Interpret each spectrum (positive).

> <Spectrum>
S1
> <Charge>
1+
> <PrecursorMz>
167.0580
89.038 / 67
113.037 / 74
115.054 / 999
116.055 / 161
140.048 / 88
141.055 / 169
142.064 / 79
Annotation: Ion formula probably C11H7N2+. May be an in-source fragment. tR 1.1 min.

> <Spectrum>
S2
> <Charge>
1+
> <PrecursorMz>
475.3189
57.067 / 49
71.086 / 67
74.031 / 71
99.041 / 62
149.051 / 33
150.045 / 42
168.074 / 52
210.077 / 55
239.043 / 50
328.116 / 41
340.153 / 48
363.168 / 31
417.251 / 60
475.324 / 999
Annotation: Ion formula C23H48NaO8+; adduct and structure open. Another ion of the same compound would help confirm this. tR 2.2 min.

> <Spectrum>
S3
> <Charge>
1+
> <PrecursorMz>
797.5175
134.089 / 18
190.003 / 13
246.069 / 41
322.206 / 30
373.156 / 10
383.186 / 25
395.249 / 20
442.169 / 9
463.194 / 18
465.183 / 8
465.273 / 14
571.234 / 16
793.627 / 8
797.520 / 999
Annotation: Ion formula C38H78NaO15+; adduct and structure open. Another ion of the same compound would help confirm this. tR 2.3 min.

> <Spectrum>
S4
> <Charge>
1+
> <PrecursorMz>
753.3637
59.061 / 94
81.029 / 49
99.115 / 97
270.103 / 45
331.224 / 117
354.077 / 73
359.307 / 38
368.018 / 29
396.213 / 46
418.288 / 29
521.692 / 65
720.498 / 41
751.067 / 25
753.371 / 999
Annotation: By mass alone: 99.115 C7H15+, 59.061 C2H7N2+. tR 3.4 min.

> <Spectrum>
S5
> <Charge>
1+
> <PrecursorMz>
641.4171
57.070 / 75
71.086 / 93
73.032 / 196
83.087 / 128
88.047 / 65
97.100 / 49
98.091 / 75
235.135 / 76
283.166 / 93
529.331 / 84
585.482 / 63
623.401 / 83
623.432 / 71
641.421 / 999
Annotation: By mass alone: 97.100 C7H13+, 71.086 C5H11+, 57.070 C4H9+. tR 3.4 min.

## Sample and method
Organism or sample type: Antarctic bacteria
Acquired on: Agilent QTOF
Study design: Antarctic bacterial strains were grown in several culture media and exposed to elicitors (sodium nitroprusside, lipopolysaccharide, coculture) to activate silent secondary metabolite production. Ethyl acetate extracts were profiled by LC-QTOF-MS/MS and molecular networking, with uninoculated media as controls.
Sample metadata: treatment: untreated control; medium: SCA
Project: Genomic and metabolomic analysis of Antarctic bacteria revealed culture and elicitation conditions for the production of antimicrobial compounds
Keywords: Metabolome, Antarctic, Bacteria
Accession: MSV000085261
